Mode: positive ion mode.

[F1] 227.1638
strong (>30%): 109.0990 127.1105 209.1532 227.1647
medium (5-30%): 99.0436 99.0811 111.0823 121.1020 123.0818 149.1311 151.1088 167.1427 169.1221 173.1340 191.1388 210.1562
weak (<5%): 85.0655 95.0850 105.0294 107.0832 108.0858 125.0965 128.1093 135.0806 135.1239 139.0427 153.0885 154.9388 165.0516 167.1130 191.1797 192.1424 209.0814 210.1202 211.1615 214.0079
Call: Ion C13H23O3+, likely [M+H]+ of C13H22O3; structure open. Observed at 178 s.
Chance of each structure for C13H22O3 [M+H]+: 0.19 6,6-dimethyl-2,5,10-undecanetrione, CC(=O)CCCC(C)(C)C(=O)CCC(C)=O; 0.81 none of these
Fragment ions: 99.0436 = C5H7O2+ loss of C8H16O; 99.0811 = C6H11O+ loss of C7H12O2; 121.1020 = C9H13+ loss of C4H10O3; 125.0965 = C8H13O+ loss of C5H10O2; 127.1105 = C8H15O+ loss of C5H8O2; 149.1311 = C11H17+ loss of C2H6O3; 167.1427 = C11H19O+ loss of C2H4O2; 169.1221 = C10H17O2+ loss of C3H6O; 209.1532 = C13H21O2+ loss of H2O; 227.1647 = C13H23O3+ (precursor)

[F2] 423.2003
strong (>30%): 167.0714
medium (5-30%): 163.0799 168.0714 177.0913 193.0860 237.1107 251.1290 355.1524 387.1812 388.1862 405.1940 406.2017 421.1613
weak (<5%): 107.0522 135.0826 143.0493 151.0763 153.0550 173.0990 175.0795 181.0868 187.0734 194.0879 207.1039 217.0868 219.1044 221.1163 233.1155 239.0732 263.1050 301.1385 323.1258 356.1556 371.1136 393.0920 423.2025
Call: [M+H]+ of C22H30O8; best candidate, uncertain: 5,5'-Dimethoxysecoisolariciresinol, COc1cc(CC(CO)C(CO)Cc2cc(OC)c(O)c(OC)c2)cc(OC)c1O. Likely class: Dibenzylbutane lignans. Observed at 179 s.
Chance of each structure for C22H30O8 [M+H]+: 0.55 5,5'-Dimethoxysecoisolariciresinol, COc1cc(CC(CO)C(CO)Cc2cc(OC)c(O)c(OC)c2)cc(OC)c1O; 0.45 none of these
Fragment ions: 151.0763 = C9H11O2+; 167.0714 = C9H11O3+; 177.0913 = C11H13O2+; 181.0868 = C10H13O3+; 193.0860 = C11H13O3+; 237.1107 = C13H17O4+ loss of C9H14O4; 251.1290 = C14H19O4+ loss of C8H12O4; 355.1524 = C21H23O5+ loss of CH8O3; 387.1812 = C22H27O6+ loss of 2 H2O; 423.2025 = C22H31O8+ (precursor)

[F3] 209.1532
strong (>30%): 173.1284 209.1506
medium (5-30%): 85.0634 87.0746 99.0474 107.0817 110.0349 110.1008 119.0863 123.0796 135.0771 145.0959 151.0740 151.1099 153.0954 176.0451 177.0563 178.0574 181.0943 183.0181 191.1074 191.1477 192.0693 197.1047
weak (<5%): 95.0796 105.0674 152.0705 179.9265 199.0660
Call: Fragments with one fitting formula: 119.0863 C9H11+. Observed at 179 s.

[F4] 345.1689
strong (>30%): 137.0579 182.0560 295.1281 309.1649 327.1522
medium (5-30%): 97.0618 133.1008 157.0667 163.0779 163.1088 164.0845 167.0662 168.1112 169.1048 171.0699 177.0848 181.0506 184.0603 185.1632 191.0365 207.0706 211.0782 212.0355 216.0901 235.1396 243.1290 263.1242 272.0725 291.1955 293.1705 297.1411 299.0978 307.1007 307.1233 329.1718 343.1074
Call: Ion C20H25O5+, likely [M+H]+ of C20H24O5; structure open. Much of the strong signal is not assigned to this ion. Observed at 179 s.

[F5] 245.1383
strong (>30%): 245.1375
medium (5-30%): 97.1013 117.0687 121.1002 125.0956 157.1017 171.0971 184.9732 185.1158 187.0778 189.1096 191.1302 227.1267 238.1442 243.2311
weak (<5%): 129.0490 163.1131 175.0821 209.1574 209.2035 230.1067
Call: Ion formula probably C12H21O5+. Observed at 179 s.

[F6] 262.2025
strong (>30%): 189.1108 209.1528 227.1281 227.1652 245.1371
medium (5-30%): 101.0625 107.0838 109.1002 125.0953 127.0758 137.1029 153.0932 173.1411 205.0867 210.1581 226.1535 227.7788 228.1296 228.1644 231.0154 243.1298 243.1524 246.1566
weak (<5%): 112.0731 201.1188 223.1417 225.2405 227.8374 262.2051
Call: Composition C13H28NO4+; not identified further. This scan alone may not settle the call. Much of the strong signal is not assigned to this ion. Observed at 180 s.

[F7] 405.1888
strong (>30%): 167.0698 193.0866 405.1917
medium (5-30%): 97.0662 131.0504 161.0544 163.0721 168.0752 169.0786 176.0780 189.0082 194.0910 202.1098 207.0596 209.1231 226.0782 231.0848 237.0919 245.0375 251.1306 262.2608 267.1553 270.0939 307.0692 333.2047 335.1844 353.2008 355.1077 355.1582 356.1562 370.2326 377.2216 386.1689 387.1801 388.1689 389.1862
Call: Ion C22H29O7+, likely [M+H]+ of C22H28O7; structure open. Observed at 180 s.
Chance of each structure for C22H28O7 [M+H]+: 0.19 COc1cc(CCC(=O)CC(O)CCc2cc(OC)c(O)c(OC)c2)ccc1O; 0.81 none of these
Fragment ions: 167.0698 = C9H11O3+; 193.0866 = C11H13O3+; 231.0848 = C10H15O6+ loss of C12H14O; 333.2047 = C20H29O4+ loss of C2O3; 335.1844 = C19H27O5+ loss of C3H2O2; 387.1801 = C22H27O6+ loss of H2O; 405.1917 = C22H29O7+ (precursor)

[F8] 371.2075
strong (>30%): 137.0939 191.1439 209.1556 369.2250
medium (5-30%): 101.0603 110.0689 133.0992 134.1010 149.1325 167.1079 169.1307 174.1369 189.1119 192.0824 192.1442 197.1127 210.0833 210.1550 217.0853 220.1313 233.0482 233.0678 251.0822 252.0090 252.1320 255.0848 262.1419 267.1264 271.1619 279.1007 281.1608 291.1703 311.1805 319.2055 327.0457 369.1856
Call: Ion formula probably C19H31O7+. Observed at 181 s.

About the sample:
Organism or sample type: Homo sapiens
MS platform: maXis
Preparation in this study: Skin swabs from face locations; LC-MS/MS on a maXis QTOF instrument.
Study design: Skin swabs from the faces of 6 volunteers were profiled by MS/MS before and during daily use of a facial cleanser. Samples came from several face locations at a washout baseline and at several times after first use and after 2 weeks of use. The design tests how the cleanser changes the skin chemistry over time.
Run details: material: facial skin swab; time: day 14, 24 hours after use; treatment: Colgate facial cleanser
Project: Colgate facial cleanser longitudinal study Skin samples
